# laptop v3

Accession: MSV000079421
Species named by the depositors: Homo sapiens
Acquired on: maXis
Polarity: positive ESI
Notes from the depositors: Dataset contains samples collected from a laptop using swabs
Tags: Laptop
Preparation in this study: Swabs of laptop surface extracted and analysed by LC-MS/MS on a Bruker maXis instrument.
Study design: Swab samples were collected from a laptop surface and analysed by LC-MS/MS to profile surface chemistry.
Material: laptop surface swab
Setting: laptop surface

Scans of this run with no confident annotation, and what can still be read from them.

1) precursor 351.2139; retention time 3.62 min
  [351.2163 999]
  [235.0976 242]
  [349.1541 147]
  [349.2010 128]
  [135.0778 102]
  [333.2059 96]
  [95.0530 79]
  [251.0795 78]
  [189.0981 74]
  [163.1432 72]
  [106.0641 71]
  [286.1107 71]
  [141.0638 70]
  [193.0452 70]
Low-mass fragments fit 163.1432 C7H19N2O2+. No formula scored well. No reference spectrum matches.

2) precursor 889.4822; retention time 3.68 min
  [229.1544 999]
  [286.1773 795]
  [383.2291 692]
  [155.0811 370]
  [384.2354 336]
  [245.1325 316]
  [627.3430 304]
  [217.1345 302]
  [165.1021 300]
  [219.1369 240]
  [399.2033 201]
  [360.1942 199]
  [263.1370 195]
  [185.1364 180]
Ion formula probably C46H65N8O10+.
Annotated peaks: 155.0811 C7H11N2O2+; 165.1021 C9H13N2O+; 217.1345 C13H17N2O+; 219.1369 C14H19O2+; 229.1544 C11H21N2O3+; 263.1370 C10H15N8O+
Ranked candidates for C46H64N8O10 [M+H]+: CCC(C)C(NC(=O)C1CCCN1C(=O)CNC(=O)C1CCCN1C(=O)C(Cc1ccccc1)NC(=O)C1CCCN1C(=O)C(Cc1ccc(O)cc1)NC(=O)C(N)C(C)C)C(=O)O, p=14%; Nostophycin, CCC(C)C1NC(=O)C(Cc2ccccc2)NC(=O)C2CCCN2C(=O)CNC(=O)C(CCC(N)=O)NC(=O)C(O)C(CC(O)CCCc2ccccc2)NC(=O)C2CCCN2C1=O, p=8%; CCC(C)C(NC(=O)C1CCCN1C(=O)C1CCCN1C(=O)CN)C(=O)NC(C(=O)N1CCCC1C(=O)NC(Cc1ccc(O)cc1)C(=O)NC(Cc1ccccc1)C(=O)O)C(C)C, p=4%; none of these, p=74%

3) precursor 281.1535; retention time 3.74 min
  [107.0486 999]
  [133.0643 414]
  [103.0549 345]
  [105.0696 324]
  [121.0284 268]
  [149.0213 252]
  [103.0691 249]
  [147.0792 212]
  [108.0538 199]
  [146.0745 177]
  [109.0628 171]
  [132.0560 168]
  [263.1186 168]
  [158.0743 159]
Composition C19H21O2+; not identified further. Much of the strong signal is not assigned to this ion.

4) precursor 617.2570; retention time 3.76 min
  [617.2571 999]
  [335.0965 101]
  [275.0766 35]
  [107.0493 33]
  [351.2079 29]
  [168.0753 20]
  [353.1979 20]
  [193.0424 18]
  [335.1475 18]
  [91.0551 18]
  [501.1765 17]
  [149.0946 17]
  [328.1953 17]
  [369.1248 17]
Ion formula probably C30H42NaO12+.
Annotated peaks: 91.0551 C7H7+; 107.0493 C7H7O+; 149.0946 C8H14NaO+; 275.0766 C11H15O8+; 353.1979 C19H29O6+; 617.2571 C30H42NaO12+ (precursor)

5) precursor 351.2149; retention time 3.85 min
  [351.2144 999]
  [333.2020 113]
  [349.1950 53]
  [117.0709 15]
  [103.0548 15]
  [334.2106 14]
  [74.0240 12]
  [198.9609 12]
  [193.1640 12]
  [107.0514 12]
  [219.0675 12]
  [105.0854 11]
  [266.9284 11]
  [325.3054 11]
Low-mass fragments fit 103.0548 C8H7+, 74.0240 C2H4NO2+. No formula scored well. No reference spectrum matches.

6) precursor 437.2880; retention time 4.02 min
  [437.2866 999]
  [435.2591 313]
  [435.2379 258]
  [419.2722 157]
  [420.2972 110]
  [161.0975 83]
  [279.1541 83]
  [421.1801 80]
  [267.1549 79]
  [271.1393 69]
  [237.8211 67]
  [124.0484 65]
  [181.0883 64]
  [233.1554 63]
No formula scored well. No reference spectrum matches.

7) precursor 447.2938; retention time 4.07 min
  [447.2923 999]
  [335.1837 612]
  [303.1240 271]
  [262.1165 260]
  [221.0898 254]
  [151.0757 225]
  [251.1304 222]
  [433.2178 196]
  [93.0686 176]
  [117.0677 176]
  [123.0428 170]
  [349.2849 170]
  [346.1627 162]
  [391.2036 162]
No formula scored well. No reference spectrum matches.

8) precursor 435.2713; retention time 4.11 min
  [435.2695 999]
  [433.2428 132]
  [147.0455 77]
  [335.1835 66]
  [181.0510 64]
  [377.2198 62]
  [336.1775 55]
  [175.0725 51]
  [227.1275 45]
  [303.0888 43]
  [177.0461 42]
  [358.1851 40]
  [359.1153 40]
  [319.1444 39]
No formula scored well. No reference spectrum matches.

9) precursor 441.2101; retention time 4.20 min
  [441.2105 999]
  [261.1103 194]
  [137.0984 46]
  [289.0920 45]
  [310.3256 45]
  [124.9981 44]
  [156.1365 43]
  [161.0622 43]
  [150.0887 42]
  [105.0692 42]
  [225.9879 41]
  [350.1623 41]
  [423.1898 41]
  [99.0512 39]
Ion formula probably C20H34NaO9+. Another ion of the same compound would help confirm this.

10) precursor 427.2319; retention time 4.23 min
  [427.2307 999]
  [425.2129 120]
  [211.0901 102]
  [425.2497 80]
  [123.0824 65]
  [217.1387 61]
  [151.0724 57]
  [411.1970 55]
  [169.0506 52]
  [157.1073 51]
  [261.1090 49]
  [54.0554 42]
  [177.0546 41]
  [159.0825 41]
Ion formula probably C20H36NaO8+. Another ion of the same compound would help confirm this.

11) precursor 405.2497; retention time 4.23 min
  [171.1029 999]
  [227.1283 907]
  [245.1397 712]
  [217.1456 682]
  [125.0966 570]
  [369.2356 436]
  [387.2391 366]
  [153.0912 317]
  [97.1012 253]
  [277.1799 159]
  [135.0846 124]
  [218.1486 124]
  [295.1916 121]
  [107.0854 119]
Likely formula C20H36O8 ([M+H]+, ion C20H37O8+).
Annotated peaks: 97.1012 C7H13+; 107.0854 C8H11+; 125.0966 C8H13O+; 153.0912 C9H13O2+; 227.1283 C12H19O4+; 245.1397 C12H21O5+; 277.1799 C17H25O3+; 295.1916 C17H27O4+; 387.2391 C20H35O7+ (loss of H2O)

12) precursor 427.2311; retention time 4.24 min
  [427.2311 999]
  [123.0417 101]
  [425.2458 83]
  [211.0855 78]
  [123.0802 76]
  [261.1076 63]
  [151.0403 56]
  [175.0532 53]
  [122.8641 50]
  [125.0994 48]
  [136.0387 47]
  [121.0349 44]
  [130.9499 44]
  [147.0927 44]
Composition C20H36NaO8+; not identified further. Another ion of the same compound would help confirm this.

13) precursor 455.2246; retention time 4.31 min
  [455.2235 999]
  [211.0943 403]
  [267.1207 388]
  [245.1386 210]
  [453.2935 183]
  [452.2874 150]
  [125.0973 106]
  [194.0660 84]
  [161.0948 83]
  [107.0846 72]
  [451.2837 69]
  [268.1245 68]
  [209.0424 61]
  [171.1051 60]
Ion formula probably C21H36NaO9+.

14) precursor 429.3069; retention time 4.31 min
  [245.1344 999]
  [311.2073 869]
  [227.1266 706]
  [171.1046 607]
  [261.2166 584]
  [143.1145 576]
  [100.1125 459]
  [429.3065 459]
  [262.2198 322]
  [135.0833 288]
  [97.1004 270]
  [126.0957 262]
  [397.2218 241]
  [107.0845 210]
Low-mass fragments fit 100.1125 C6H14N+, 97.1004 C7H13+. No formula scored well. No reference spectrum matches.

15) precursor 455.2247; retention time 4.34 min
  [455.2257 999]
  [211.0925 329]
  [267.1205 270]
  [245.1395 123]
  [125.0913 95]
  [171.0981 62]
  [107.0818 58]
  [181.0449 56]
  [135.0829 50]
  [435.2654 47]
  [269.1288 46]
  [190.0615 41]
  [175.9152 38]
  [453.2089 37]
Ion formula probably C21H36NaO9+. A better scan would help confirm this.

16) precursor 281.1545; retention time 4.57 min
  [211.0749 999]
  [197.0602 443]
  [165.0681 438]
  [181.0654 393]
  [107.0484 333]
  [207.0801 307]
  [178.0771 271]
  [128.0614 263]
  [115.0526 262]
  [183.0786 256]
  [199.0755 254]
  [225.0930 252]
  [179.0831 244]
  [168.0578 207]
Likely formula C19H20O2 ([M+H]+, ion C19H21O2+).
Annotated peaks: 107.0484 C7H7O+; 128.0614 C10H8+•; 168.0578 C12H8O+•; 178.0771 C14H10+•; 181.0654 C13H9O+; 197.0602 C13H9O2+ (loss of C6H12); 199.0755 C13H11O2+ (loss of C6H10); 207.0801 C15H11O+ (loss of C4H10O); 211.0749 C14H11O2+ (loss of C5H10)
Ranked candidates for C19H20O2 [M+H]+: Oc1ccc2cc1Oc1ccc(cc1)CCCC=CCC2, p=15%; 4-O-Methylhonokiol, C=CCc1ccc(O)c(-c2ccc(OC)c(CC=C)c2)c1, p=3%; none of these, p=82%

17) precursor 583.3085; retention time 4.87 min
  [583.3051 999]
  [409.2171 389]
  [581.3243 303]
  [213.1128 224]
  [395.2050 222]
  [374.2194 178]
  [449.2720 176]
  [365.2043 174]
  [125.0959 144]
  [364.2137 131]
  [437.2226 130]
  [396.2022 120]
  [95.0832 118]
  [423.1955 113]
Ion formula probably C28H48NaO11+. Another ion of the same compound would help confirm this.

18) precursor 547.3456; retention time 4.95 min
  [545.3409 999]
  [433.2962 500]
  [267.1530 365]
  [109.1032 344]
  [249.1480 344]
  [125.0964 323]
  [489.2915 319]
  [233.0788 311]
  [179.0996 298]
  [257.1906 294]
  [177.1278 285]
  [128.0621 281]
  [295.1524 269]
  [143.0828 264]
Low-mass fragments fit 125.0964 C8H13O+. No formula scored well. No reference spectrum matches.

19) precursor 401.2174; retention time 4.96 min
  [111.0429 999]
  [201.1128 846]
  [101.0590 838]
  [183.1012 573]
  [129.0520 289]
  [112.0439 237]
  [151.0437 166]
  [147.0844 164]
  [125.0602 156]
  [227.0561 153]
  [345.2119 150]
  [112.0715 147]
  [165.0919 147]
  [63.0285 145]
Ion formula probably C20H33O8+.

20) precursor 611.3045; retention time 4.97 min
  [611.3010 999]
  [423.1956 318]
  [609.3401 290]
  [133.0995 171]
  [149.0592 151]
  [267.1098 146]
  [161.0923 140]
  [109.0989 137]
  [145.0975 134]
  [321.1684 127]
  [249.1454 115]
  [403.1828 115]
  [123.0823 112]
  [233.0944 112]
Composition C29H48NaO12+; not identified further. A better scan would help confirm this.

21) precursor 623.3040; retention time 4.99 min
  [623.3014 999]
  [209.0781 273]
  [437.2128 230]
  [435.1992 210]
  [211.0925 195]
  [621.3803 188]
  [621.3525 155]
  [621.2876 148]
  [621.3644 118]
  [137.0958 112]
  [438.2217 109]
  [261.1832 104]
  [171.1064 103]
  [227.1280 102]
No formula scored well. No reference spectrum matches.

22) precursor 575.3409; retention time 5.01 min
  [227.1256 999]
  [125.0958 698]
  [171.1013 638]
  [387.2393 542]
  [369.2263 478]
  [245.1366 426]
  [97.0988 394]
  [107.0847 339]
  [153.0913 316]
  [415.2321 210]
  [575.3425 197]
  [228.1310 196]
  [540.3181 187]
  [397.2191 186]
Composition C29H51O11+; not identified further. A better scan would help confirm this.
Annotated peaks: 107.0847 C8H11+; 125.0958 C8H13O+; 153.0913 C9H13O2+; 171.1013 C9H15O3+; 369.2263 C20H33O6+; 387.2393 C20H35O7+; 415.2321 C21H35O8+; 575.3425 C29H51O11+ (precursor)

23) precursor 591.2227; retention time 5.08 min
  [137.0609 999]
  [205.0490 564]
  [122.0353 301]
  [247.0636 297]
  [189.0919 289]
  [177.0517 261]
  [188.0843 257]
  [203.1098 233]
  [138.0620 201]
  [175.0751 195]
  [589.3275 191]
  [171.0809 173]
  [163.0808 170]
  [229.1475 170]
Ion formula probably C31H36NaO10+. A better scan would help confirm this.

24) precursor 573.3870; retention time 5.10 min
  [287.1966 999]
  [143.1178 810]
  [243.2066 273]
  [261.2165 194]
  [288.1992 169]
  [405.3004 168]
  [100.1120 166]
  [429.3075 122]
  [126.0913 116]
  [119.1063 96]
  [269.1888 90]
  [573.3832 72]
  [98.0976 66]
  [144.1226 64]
Possibly a dimer of the ion at 287.1966. Low-mass fragments fit 119.1063 C6H15O2+, 100.1120 C6H14N+. No formula scored well. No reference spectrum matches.

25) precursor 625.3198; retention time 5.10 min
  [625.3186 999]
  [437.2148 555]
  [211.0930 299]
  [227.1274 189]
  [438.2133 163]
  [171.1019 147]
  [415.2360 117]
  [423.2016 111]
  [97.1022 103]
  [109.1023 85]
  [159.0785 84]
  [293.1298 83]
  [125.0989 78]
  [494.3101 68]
Ion formula probably C30H50NaO12+. A better scan would help confirm this.
Annotated peaks: 97.1022 C7H13+; 159.0785 C9H12NaO+; 171.1019 C9H15O3+; 211.0930 C9H16NaO4+; 227.1274 C12H19O4+; 423.2016 C22H31O8+; 625.3186 C30H50NaO12+ (precursor)

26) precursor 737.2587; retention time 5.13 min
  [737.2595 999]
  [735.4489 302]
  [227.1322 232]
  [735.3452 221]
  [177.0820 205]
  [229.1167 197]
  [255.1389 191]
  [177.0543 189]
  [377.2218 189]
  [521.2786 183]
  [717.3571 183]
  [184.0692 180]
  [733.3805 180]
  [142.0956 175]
Ion formula probably C40H42NaO12+. A better scan would help confirm this.

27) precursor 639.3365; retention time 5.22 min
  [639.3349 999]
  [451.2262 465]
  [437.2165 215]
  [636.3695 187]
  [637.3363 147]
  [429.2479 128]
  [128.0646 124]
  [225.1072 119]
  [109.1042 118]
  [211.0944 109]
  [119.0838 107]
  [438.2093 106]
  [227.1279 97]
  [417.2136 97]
Ion formula probably C31H52NaO12+. Another ion of the same compound would help confirm this.

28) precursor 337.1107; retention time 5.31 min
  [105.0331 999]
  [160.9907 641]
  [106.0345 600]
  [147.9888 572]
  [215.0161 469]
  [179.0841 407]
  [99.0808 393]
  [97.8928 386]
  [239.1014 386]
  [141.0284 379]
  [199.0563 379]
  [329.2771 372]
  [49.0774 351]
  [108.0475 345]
Low-mass fragments fit 141.0284 C5H5N2O3+, 99.0808 C6H11O+. No formula scored well. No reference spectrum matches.

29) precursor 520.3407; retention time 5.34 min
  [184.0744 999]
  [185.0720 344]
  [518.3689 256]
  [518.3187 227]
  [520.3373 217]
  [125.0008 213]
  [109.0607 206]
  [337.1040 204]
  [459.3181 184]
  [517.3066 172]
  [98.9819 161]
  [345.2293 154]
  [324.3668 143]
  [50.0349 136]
Ion formula probably C26H51NO7P+.
